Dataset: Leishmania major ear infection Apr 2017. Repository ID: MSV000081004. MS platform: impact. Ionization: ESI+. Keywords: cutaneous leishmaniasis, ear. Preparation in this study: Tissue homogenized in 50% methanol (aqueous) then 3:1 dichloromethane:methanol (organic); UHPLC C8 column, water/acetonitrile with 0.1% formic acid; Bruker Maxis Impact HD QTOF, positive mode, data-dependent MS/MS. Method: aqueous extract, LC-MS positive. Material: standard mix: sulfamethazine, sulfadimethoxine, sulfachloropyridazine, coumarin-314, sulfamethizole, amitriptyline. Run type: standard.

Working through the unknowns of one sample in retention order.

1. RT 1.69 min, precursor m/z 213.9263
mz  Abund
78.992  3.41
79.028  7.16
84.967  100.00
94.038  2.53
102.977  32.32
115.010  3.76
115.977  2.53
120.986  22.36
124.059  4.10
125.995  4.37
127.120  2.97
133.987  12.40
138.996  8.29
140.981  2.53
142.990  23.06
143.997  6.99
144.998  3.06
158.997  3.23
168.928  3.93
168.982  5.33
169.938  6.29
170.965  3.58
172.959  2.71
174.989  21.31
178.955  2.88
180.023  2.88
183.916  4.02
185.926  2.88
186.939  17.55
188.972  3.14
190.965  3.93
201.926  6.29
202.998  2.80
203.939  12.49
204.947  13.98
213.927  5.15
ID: Reads as inorganic or metal-containing ion. This scan alone may not settle the call.

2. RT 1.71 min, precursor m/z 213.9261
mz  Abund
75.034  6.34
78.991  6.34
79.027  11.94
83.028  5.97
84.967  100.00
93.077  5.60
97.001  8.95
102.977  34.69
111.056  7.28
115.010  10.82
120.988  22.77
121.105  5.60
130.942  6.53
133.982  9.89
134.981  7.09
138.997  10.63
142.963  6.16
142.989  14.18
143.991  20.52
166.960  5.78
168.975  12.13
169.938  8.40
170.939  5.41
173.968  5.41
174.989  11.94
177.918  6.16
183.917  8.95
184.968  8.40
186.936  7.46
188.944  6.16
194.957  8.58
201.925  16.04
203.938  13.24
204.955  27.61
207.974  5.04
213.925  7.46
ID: Reads as inorganic or metal-containing ion. This scan alone may not settle the call.

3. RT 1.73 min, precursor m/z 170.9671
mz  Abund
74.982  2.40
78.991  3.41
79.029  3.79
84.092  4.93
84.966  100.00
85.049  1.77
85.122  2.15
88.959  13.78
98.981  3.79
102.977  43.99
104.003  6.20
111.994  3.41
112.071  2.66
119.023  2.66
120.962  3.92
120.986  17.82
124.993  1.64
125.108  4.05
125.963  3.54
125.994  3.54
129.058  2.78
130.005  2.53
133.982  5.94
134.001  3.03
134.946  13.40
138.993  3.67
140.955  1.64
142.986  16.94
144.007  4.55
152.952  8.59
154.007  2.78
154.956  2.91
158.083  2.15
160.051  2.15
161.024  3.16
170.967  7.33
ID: Reads as inorganic or metal-containing ion.
